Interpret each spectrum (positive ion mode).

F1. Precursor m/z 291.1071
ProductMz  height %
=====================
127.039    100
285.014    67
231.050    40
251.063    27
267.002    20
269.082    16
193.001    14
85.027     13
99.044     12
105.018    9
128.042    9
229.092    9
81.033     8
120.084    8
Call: Ion formula C12H19O8+; adduct and structure open. Likely class: Organooxygen compounds. This scan alone may not settle the call. Estimated probability 0.98. tR 1.5 min.
Chance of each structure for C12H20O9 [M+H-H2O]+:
CC(C)OC1OC(COC(=O)CC(=O)O)C(O)C(O)C1O (in silico) (16%)
something else (84%)

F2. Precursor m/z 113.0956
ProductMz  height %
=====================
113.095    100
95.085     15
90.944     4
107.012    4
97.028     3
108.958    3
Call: Losses from the precursor: H2O to 95.085. Likely formula C7H12O ([M+H]+, ion C7H13O+). Estimated probability 0.84. tR 1.6 min.
Chance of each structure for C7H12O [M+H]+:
2-methylcyclohexanone, CC1CCCCC1=O (23%)
5-Methyl-5-hexen-2-one, C=C(C)CCC(C)=O (4%)
something else (73%)

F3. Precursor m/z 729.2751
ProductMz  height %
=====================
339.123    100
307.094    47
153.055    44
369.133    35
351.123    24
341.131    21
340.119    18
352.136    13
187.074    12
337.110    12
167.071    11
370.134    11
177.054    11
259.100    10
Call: Candidate ion formulas, none certain: C38H41N4O11+ (score 0.36, explains 93%). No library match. tR 2.9 min.

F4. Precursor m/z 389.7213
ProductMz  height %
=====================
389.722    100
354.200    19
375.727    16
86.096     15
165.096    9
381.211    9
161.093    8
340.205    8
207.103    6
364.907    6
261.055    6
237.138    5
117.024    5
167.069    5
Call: By mass alone: 86.096 C5H12N+. Possible markers: 86.096 (leucine or isoleucine immonium). No confident formula. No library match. tR 3.0 min.

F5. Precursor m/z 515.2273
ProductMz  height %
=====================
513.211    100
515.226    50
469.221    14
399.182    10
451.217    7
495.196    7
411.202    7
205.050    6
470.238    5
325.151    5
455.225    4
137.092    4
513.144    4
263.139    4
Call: Losses from the precursor: CH2O2 to 469.221. Tentative composition C28H35O9+. tR 3.1 min.

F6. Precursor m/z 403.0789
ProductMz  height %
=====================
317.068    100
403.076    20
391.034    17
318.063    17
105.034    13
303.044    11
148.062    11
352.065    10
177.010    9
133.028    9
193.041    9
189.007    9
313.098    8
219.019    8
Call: Candidate ion formulas, none certain: C15H19N2O9S+ (score 0.17, explains 94%). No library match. tR 3.3 min.

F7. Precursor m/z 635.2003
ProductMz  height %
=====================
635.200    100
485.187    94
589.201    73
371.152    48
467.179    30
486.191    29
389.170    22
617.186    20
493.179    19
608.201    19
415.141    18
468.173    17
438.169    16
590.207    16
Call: Losses from the precursor: H2O to 617.186. Candidate ion formulas, none certain: C23H40O18P+ (score 0.10, explains 95%). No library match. tR 3.5 min.

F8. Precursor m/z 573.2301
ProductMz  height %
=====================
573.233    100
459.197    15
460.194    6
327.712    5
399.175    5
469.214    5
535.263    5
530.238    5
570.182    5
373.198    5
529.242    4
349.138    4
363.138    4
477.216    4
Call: Losses from the precursor: CO2 to 529.242. Tentative composition C28H38NaO11+. tR 3.6 min.

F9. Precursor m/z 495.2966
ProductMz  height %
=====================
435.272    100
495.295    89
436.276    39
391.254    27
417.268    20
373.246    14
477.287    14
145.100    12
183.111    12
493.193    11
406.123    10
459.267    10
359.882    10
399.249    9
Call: Losses from the precursor: H2O to 477.287, C2H4O2 to 435.272. Tentative composition C27H43O8+. Another ion of the same compound would help confirm this. Estimated probability 0.65. tR 3.9 min.

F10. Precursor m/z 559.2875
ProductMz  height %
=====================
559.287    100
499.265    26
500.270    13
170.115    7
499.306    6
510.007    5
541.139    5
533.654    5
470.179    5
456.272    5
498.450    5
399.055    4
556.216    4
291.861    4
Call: Losses from the precursor: C2H4O2 to 499.265. Tentative composition C29H44NaO9+. tR 3.9 min.

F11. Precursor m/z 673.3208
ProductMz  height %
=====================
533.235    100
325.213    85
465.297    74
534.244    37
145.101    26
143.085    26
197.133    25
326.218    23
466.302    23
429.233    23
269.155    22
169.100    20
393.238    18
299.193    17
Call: By mass alone: 145.101 C11H13+, 143.085 C11H11+. No confident formula. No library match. tR 3.9 min.

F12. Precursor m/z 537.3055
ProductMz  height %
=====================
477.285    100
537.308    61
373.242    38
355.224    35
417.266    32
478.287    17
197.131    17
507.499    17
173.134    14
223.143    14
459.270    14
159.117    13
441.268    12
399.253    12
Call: Losses from the precursor: C2H4O2 to 477.285. Likely formula C29H44O9 ([M+H]+, ion C29H45O9+). Estimated probability 0.89. tR 4.3 min.

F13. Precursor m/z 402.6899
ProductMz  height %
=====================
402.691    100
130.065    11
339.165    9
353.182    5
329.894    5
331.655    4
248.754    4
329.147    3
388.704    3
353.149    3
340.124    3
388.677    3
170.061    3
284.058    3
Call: By mass alone: 130.065 C9H8N+. Possible markers: 130.065 (indole methylene). No confident formula. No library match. tR 4.3 min.

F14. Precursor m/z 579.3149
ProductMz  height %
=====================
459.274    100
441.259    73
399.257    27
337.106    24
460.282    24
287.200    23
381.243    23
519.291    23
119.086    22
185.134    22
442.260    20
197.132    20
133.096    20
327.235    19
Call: Losses from the precursor: C2H4O2 to 519.291. Peaks explained: 459.274 C27H39O6+, 441.259 C27H37O5+, 399.257 C18H39O9+. Tentative composition C31H47O10+. Estimated probability 0.83. tR 4.3 min.

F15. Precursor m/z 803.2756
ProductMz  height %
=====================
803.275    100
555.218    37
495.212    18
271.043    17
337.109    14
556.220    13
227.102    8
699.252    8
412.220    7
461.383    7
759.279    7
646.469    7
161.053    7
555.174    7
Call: Losses from the precursor: CO2 to 759.279. Tentative composition C37H48NaO18+. This scan alone may not settle the call. Estimated probability 0.79. tR 4.5 min.

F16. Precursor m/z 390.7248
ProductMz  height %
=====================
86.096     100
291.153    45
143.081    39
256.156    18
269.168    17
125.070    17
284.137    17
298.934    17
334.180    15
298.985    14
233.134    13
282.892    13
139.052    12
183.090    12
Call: By mass alone: 86.096 C5H12N+. Possible markers: 86.096 (leucine or isoleucine immonium). No confident formula. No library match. tR 4.7 min.

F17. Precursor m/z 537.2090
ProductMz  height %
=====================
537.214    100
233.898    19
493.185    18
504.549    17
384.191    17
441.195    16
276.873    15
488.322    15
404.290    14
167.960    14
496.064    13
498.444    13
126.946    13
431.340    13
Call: Tentative composition C30H33O9+. This scan alone may not settle the call. Some main peaks are unassigned, so the spectrum may be mixed. tR 5.2 min.

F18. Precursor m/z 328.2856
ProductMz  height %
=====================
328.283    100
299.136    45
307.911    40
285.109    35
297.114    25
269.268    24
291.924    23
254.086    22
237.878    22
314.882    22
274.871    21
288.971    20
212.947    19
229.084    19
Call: No confident formula. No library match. tR 6.5 min.

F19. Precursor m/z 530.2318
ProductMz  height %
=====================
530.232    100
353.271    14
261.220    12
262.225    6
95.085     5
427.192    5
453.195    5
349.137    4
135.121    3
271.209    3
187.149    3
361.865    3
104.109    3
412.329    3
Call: By mass alone: 95.085 C7H11+. No confident formula. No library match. tR 7.0 min.

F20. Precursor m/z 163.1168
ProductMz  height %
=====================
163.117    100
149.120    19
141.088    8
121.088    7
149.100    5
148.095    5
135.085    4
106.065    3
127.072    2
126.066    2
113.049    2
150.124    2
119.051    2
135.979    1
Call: Losses from the precursor: C2H4 to 135.085. No confident formula. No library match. tR 7.3 min.

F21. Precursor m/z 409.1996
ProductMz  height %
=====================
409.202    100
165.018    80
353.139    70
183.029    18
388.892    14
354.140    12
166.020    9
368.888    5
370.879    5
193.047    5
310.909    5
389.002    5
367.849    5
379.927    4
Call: Losses from the precursor: C4H8 to 353.139. Likely formula C25H28O5 ([M+H]+, ion C25H29O5+). This scan alone may not settle the call. Estimated probability 0.82. tR 7.4 min.
Chance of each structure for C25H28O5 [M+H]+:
Euchrestaflavanone A, CC(C)=CCc1cc(C2CC(=O)c3c(O)cc(O)c(CC=C(C)C)c3O2)ccc1O (17%)
Sophoraflavanone a, CC(C)=CCCC(C)=CCc1c(O)cc(O)c2c1OC(c1ccc(O)cc1)CC2=O (5%)
something else (78%)

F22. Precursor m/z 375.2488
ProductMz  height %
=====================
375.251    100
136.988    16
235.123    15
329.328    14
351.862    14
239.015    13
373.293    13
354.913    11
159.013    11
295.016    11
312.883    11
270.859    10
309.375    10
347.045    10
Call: Ion formula C21H36NaO4+; adduct and structure open. Another ion of the same compound would help confirm this. Some main peaks are unassigned, so the spectrum may be mixed. tR 8.3 min.

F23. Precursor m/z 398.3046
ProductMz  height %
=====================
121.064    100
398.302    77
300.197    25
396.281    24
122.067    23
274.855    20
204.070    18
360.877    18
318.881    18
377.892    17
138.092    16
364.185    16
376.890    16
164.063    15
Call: Candidate ion formulas, none certain: C26H40NO2+ (score 0.19, explains 34%). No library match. tR 8.7 min.

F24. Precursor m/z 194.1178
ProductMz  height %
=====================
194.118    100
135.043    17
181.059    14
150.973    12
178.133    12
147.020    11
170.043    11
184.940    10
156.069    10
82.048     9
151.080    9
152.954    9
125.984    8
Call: Losses from the precursor: C3H9N to 135.043. Tentative composition C11H16NO2+. tR 9.2 min.

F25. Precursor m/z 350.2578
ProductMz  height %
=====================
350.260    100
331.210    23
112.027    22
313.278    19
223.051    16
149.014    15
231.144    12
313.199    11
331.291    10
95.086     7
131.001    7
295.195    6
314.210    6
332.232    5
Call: By mass alone: 95.086 C7H11+. No confident formula. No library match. tR 9.3 min.

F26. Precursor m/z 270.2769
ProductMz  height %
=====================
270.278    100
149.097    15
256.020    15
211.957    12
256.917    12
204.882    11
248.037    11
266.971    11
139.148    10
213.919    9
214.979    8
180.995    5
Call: Tentative composition C17H36NO+. This scan alone may not settle the call. tR 9.7 min.

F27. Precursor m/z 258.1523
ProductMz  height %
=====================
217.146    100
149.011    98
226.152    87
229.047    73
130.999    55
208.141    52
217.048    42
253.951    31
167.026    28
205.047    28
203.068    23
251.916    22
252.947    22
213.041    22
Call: No confident formula. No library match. tR 10.3 min.

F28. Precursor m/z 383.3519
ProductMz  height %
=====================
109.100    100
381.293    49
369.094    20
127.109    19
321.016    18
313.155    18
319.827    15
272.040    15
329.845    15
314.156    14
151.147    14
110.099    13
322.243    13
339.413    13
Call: Assigned ions: 151.147 C11H19+, 109.100 C8H13+. Tentative composition C24H47O3+. Some main peaks are unassigned, so the spectrum may be mixed. tR 10.5 min.

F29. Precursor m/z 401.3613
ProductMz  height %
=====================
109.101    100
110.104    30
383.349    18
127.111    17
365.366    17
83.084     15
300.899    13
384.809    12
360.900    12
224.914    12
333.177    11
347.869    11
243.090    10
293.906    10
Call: Losses from the precursor: H2O to 383.349. Peaks explained: 383.349 C24H47O3+, 127.111 C8H15O+, 109.101 C8H13+, 83.084 C6H11+. Tentative composition C24H49O4+. Estimated probability 0.83. tR 10.5 min.

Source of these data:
Organism or sample type: Citrus sinensis
Instrument: maXis 4G
Preparation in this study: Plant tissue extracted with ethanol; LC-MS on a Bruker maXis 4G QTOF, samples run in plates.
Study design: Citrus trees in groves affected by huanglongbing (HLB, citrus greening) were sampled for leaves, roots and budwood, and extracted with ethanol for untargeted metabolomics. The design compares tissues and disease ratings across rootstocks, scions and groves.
Material: Budwood
Strain: Hamlin
Dataset: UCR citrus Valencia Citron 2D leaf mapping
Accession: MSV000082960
